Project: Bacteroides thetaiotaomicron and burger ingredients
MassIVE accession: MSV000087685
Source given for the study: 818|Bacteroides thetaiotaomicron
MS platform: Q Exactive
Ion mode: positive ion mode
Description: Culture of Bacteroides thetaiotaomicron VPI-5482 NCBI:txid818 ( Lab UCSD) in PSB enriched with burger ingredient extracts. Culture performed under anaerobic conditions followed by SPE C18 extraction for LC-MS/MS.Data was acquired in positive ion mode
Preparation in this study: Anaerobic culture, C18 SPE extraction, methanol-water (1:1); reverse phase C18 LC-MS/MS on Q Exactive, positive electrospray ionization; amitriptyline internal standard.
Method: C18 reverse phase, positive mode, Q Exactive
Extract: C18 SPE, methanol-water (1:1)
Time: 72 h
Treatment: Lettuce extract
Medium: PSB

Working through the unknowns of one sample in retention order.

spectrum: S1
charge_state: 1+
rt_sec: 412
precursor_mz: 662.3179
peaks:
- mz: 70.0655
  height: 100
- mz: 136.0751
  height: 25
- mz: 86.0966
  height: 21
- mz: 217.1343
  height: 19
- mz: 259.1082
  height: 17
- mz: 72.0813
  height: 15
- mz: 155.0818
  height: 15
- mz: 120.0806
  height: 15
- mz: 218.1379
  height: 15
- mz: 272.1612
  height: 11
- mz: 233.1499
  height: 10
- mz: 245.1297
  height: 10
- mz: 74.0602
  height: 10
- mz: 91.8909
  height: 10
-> Fragments with one fitting formula: 155.0818 C7H11N2O2+, 120.0806 C8H10N+, 86.0966 C5H12N+, 74.0602 C3H8NO+, 72.0813 C4H10N+, 70.0655 C4H8N+. Possible markers: 86.0966 (leucine or isoleucine immonium), 70.0655 (proline immonium).

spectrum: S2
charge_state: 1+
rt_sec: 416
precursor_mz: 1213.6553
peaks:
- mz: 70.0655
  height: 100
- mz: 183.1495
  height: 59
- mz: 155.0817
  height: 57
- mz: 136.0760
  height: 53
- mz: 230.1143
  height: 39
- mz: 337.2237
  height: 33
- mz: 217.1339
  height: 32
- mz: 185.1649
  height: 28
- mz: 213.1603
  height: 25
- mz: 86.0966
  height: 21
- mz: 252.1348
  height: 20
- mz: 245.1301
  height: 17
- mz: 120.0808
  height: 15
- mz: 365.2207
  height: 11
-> Fragments with one fitting formula: 155.0817 C7H11N2O2+, 136.0760 C8H10NO+, 120.0808 C8H10N+, 86.0966 C5H12N+, 70.0655 C4H8N+. Possible markers: 136.0760 (tyrosine immonium), 120.0808 (phenylalanine immonium), 86.0966 (leucine or isoleucine immonium).

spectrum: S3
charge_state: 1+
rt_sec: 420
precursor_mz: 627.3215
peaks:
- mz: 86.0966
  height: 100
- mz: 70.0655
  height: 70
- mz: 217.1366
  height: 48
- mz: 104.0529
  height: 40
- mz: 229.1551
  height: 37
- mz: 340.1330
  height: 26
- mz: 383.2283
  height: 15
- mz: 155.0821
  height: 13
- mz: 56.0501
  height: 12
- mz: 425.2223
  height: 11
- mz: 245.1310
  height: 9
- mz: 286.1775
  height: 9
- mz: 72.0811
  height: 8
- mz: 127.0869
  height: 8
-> Fragments with one fitting formula: 155.0821 C7H11N2O2+, 127.0869 C6H11N2O+, 86.0966 C5H12N+, 72.0811 C4H10N+, 70.0655 C4H8N+, 56.0501 C3H6N+. Possible markers: 86.0966 (leucine or isoleucine immonium), 70.0655 (proline immonium).

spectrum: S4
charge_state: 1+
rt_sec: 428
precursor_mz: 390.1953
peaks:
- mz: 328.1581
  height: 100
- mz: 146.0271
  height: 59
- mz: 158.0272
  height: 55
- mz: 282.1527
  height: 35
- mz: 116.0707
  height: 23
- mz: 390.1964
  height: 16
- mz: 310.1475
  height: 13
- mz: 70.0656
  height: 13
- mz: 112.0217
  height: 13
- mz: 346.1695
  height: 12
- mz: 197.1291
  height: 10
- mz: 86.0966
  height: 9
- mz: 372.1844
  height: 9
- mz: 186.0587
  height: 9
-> Tentative formulas, best first: C18H32NO6S+ (93% of fragment height). The first would be C18H31NO6S as [M+H]+. If C18H32NO6S+: main product ions: 328.1581 C16H26NO4S+, 310.1475 C16H24NO3S+, 282.1527 C15H24NO2S+, 158.0272 C6H8NO2S+, 146.0271 C5H8NO2S+, 116.0707 C5H10NO2+.

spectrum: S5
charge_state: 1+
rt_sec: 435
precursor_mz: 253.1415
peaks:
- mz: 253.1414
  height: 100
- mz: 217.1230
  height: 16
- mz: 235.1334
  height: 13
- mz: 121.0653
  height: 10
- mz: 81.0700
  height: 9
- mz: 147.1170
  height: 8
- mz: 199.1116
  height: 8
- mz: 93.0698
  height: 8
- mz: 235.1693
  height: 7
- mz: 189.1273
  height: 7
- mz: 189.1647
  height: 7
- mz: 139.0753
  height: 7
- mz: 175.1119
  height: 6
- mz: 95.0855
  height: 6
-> Fragments with one fitting formula: 95.0855 C7H11+, 93.0698 C7H9+, 81.0700 C6H9+.

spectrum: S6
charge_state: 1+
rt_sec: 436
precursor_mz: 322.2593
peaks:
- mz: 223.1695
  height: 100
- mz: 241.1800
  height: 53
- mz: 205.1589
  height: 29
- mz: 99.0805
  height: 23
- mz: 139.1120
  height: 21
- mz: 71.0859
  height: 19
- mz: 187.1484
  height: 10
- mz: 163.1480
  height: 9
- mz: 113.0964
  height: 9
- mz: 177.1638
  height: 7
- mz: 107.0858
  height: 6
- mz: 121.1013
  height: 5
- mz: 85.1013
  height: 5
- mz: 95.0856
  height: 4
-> Fragment formulas: 241.1800 C14H25O3+, 223.1695 C14H23O2+, 205.1589 C14H21O+. Ion formula probably C16H36NO5+. Confidence 0.84.

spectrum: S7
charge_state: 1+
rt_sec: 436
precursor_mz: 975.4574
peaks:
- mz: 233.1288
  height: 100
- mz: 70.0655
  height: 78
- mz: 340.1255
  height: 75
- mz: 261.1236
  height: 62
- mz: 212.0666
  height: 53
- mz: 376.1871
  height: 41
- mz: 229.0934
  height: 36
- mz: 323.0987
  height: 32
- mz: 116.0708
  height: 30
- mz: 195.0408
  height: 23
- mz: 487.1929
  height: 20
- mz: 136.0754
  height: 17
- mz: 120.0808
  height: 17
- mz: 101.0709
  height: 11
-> Fragments: 340.1255 C13H18N5O6+, 261.1236 C14H17N2O3+, 233.1288 C13H17N2O2+, 229.0934 C8H13N4O4+, 212.0666 C8H10N3O4+, 70.0655 C4H8N+. Ion C47H63N10O13+, likely [M+H]+ of C47H62N10O13; structure open. Likely class: Polypeptides. Confidence 0.86.

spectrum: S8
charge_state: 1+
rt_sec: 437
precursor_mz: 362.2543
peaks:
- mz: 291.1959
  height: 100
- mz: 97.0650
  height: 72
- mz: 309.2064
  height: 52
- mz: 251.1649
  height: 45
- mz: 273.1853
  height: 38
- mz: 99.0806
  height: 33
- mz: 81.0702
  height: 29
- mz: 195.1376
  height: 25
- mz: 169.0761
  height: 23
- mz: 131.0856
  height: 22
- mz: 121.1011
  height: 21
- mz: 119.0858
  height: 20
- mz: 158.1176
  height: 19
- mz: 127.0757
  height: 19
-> Assigned ions: 309.2064 C18H29O4+, 291.1959 C18H27O3+, 251.1649 C15H23O3+, 97.0650 C6H9O+. Tentatively delta14-9-PhytoF, CCC(O)C=CC(O)C1CC(O)C(CCCCCCCC(=O)O)O1 or a related isomer (C18H32O6, [M+NH4]+). Confidence 0.51.
Ranked candidates for C18H32O6 [M+NH4]+: delta10-13-PhytoF, CCC1OC(C(O)C=CC(O)CCCCCCCC(=O)O)CC1O: 0.06 | delta14-10-PhytoF, CCC(O)C=CC1OC(C(O)CCCCCCCC(=O)O)CC1O: 0.06 | delta14-9-PhytoF, CCC(O)C=CC(O)C1CC(O)C(CCCCCCCC(=O)O)O1: 0.05 | FA 18:2+4O, CCC(O)C1CC(O)C(C=CC(O)CCCCCCCC(=O)O)O1: 0.04 | something else: 0.79

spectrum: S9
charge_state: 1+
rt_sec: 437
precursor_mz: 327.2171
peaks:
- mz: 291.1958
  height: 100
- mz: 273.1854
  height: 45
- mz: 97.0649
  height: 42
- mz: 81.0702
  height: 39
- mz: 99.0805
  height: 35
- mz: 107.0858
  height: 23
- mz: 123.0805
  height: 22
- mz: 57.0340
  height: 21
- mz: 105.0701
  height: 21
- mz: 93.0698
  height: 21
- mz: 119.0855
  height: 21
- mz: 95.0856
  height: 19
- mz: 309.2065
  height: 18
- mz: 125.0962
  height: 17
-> Losses from the precursor: H2O to 309.2065, 2 H2O to 291.1958, 3 H2O to 273.1854. Fragments with one fitting formula: 123.0805 C8H11O+, 107.0858 C8H11+, 105.0701 C8H9+, 99.0805 C6H11O+, 97.0649 C6H9O+, 93.0698 C7H9+, 81.0702 C6H9+, 57.0340 C3H5O+.

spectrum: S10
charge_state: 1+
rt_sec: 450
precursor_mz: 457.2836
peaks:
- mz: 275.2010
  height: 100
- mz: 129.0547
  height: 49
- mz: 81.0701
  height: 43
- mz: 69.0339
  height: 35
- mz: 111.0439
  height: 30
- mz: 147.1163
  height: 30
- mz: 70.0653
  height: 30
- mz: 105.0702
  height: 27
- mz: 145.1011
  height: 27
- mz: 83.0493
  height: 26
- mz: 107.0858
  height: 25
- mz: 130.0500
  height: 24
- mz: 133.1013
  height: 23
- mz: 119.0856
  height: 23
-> Fragments with one fitting formula: 145.1011 C11H13+, 129.0547 C6H9O3+, 111.0439 C6H7O2+, 105.0702 C8H9+, 83.0493 C5H7O+, 81.0701 C6H9+, 70.0653 C4H8N+, 69.0339 C4H5O+. Possible markers: 70.0653 (proline immonium).

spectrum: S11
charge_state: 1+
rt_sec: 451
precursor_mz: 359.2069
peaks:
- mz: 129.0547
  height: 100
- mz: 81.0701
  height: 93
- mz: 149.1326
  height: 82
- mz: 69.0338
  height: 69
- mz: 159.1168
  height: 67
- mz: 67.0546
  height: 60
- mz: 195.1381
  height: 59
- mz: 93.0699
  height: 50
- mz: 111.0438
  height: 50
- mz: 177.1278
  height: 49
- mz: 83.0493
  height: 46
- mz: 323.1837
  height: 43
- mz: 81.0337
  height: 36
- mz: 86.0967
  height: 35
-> Fragments with one fitting formula: 159.1168 C12H15+, 149.1326 C11H17+, 129.0547 C6H9O3+, 111.0438 C6H7O2+, 93.0699 C7H9+, 81.0701 C6H9+, 69.0338 C4H5O+, 67.0546 C5H7+.

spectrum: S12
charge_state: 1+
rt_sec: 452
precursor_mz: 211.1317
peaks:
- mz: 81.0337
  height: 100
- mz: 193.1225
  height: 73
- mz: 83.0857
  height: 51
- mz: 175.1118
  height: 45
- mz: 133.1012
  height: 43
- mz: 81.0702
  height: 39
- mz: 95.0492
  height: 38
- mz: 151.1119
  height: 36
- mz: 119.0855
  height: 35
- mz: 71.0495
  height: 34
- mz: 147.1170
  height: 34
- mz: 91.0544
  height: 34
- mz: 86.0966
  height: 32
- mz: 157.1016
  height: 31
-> Fragments with one fitting formula: 151.1119 C10H15O+, 133.1012 C10H13+, 119.0855 C9H11+, 95.0492 C6H7O+, 83.0857 C6H11+, 81.0702 C6H9+, 81.0337 C5H5O+, 71.0495 C4H7O+.

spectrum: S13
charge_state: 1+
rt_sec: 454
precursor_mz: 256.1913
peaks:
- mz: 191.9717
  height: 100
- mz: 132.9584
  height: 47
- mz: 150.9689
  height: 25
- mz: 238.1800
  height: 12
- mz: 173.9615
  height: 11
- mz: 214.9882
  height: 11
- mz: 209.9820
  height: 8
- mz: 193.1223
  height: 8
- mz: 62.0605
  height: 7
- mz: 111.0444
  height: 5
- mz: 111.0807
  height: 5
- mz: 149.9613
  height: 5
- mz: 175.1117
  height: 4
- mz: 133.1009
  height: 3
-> Losses from the precursor: H2O to 238.1800. Fragments with one fitting formula: 62.0605 C2H8NO+.

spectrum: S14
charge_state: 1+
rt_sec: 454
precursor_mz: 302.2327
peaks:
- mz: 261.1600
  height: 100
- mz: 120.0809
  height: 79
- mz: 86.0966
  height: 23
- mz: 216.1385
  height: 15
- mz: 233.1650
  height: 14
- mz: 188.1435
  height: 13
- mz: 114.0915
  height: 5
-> Ion formula probably C16H32NO4+. This ion alone may not settle the call. Some main peaks are unassigned, so the spectrum may be mixed.

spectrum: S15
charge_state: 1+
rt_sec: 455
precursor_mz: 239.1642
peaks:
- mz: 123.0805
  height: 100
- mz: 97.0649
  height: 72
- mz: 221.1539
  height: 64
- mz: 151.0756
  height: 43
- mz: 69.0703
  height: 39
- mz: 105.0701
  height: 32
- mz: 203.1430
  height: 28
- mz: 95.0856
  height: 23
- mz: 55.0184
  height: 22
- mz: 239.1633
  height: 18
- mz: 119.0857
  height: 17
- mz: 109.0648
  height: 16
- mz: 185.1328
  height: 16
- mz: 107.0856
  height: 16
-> The ion is C14H23O3+. A better scan would help confirm this. Confidence 0.98.

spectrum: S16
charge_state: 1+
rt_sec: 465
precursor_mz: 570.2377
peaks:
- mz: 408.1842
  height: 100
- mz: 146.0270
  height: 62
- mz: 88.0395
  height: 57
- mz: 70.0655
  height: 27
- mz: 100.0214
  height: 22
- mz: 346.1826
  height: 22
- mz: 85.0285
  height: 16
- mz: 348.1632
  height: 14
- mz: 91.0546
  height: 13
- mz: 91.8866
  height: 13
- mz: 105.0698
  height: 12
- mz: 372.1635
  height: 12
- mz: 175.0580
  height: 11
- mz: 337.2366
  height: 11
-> Tentative formulas, best first: C27H40NO10S+ (96% of fragment height). If C27H40NO10S+: main product ions: 408.1842 C21H30NO5S+, 346.1826 C20H28NO2S+. Losses from the precursor: C6H10O5 to 408.1842.

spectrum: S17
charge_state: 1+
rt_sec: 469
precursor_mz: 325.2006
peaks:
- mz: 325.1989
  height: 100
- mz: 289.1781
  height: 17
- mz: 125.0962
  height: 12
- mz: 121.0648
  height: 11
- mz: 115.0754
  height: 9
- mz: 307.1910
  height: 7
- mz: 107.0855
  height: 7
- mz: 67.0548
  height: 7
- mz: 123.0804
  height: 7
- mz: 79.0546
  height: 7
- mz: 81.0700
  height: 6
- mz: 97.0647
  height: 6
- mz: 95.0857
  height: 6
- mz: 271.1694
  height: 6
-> Losses from the precursor: H2O to 307.1910, 3 H2O to 271.1694. Fragments with one fitting formula: 125.0962 C8H13O+, 123.0804 C8H11O+, 121.0648 C8H9O+, 115.0754 C6H11O2+, 107.0855 C8H11+, 81.0700 C6H9+, 79.0546 C6H7+, 67.0548 C5H7+.

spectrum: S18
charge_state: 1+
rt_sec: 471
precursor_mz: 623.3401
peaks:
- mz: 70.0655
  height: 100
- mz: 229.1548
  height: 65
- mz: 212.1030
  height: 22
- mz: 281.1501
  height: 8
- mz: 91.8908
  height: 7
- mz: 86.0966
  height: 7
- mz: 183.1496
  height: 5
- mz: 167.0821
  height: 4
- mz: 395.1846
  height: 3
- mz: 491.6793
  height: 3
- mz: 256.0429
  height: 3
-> Ion C29H47N6O9+, likely [M+H]+ of C29H46N6O9; structure open. Confidence 0.74.

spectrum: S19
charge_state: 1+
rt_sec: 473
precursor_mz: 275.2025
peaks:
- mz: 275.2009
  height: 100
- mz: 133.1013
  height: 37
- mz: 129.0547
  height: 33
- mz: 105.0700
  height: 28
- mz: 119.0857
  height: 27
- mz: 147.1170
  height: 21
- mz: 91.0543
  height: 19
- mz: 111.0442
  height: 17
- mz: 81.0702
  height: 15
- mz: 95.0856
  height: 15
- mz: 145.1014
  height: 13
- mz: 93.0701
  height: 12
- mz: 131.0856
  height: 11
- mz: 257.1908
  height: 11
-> Peaks explained: 133.1013 C10H13+, 119.0857 C9H11+, 105.0700 C8H9+. Ion formula probably C18H27O2+. Confidence 0.80.

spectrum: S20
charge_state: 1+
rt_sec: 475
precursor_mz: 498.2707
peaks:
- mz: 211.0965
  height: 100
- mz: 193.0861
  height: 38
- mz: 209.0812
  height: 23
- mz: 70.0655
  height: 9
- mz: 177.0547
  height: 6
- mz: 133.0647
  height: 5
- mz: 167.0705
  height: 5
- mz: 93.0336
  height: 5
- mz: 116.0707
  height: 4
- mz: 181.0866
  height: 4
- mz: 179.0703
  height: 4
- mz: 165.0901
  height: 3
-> Tentative formulas, best first: C25H40NO9+ (92% of fragment height). If C25H40NO9+: assigned ions: 211.0965 C11H15O4+, 193.0861 C11H13O3+.

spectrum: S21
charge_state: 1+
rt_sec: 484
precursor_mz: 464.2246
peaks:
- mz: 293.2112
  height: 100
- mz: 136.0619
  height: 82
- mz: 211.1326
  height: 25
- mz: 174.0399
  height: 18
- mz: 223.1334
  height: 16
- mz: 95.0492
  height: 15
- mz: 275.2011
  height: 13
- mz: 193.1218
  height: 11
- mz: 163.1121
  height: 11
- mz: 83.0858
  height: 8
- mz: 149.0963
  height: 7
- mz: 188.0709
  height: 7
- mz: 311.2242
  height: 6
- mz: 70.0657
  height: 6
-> Fragments with one fitting formula: 174.0399 C6H8NO5+, 163.1121 C11H15O+, 149.0963 C10H13O+, 136.0619 C5H6N5+, 95.0492 C6H7O+, 83.0858 C6H11+, 70.0657 C4H8N+. Possible markers: 136.0619 (protonated adenine).

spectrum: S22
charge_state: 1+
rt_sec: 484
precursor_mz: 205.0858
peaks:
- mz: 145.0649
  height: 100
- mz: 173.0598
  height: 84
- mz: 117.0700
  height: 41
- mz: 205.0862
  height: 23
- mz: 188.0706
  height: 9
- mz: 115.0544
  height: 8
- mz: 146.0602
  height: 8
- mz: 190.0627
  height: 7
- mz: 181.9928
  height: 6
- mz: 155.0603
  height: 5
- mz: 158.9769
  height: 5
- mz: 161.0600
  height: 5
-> Peaks explained: 173.0598 C11H9O2+, 145.0649 C10H9O+, 117.0700 C9H9+. Ion C12H13O3+, likely [M+H]+ of C12H12O3; structure open. Likely class: Naphthalenes. Confidence 0.78.

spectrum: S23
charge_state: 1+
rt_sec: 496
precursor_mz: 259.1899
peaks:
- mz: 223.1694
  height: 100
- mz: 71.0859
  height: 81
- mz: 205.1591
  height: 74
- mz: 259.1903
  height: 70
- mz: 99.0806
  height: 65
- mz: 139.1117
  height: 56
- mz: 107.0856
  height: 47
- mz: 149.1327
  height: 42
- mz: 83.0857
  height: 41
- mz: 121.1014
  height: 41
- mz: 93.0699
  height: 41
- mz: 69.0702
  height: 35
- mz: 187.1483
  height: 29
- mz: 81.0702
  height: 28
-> Main product ions: 223.1694 C14H23O2+, 71.0859 C5H11+. Tentatively the lipid FA 14:1;O2 (C14H26O4, [M+H]+). Confidence 0.56.

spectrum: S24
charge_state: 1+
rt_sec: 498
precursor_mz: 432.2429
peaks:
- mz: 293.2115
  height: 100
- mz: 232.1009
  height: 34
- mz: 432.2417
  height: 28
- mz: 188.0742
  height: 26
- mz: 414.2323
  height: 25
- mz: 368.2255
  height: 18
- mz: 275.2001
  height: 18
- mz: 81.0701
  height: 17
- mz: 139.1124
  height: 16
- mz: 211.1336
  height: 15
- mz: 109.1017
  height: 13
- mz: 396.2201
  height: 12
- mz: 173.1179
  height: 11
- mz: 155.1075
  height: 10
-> Peaks explained: 414.2323 C21H36NO5S+, 368.2255 C20H34NO3S+, 293.2115 C18H29O3+, 275.2001 C18H27O2+, 232.1009 C10H18NO3S+, 188.0742 C8H14NO2S+. Ion formula probably C21H38NO6S+. Confidence 0.69.

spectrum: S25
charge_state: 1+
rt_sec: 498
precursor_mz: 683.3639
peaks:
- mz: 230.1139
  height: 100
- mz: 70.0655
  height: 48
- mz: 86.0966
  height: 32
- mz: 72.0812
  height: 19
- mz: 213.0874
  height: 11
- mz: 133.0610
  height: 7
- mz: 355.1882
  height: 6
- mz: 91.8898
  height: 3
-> Fragment formulas: 230.1139 C9H16N3O4+, 213.0874 C9H13N2O4+, 133.0610 C4H9N2O3+, 86.0966 C5H12N+, 72.0812 C4H10N+, 70.0655 C4H8N+. Ion formula probably C31H51N6O11+. Confidence 0.88.

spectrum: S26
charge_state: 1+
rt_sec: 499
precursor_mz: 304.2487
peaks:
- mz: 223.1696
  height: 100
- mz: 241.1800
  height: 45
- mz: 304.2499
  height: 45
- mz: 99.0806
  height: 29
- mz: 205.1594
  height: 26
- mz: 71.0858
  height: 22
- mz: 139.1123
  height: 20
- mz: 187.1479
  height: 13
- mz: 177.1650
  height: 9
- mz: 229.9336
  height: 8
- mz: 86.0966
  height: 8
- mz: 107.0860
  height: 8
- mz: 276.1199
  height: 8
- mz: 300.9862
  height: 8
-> Fragments: 241.1800 C14H25O3+, 223.1696 C14H23O2+, 205.1594 C14H21O+, 99.0806 C6H11O+. Ion formula probably C16H34NO4+. Confidence 0.75.

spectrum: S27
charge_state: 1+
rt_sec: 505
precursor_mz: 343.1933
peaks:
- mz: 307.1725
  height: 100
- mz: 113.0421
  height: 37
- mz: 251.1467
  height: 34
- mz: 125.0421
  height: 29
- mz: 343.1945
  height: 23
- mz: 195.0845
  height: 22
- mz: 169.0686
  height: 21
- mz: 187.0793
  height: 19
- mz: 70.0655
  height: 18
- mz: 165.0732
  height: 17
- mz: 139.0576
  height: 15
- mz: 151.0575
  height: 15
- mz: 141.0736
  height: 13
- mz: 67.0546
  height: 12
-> Losses from the precursor: 2 H2O to 307.1725. Fragments with one fitting formula: 70.0655 C4H8N+, 67.0546 C5H7+. Possible markers: 70.0655 (proline immonium).

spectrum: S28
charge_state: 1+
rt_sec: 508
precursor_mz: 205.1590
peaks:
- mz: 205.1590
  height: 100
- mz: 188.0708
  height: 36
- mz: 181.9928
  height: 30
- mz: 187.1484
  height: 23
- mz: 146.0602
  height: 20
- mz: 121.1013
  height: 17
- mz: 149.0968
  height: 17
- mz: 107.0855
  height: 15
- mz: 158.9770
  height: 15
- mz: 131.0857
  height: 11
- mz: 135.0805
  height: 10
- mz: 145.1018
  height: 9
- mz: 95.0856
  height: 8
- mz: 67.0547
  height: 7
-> Fragment formulas: 187.1484 C14H19+, 149.0968 C10H13O+, 121.1013 C9H13+. The ion is C14H21O+. Confidence 1.00.

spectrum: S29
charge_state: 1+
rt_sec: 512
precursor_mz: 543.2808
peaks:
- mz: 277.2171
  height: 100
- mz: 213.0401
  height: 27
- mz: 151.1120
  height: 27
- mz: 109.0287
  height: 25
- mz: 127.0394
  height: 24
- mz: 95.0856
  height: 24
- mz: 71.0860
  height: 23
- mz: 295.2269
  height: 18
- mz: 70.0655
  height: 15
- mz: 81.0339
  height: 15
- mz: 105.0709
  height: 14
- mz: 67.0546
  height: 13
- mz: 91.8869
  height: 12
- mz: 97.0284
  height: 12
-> Fragments with one fitting formula: 151.1120 C10H15O+, 127.0394 C6H7O3+, 109.0287 C6H5O2+, 95.0856 C7H11+, 81.0339 C5H5O+, 71.0860 C5H11+, 70.0655 C4H8N+, 67.0546 C5H7+. Possible markers: 70.0655 (proline immonium).
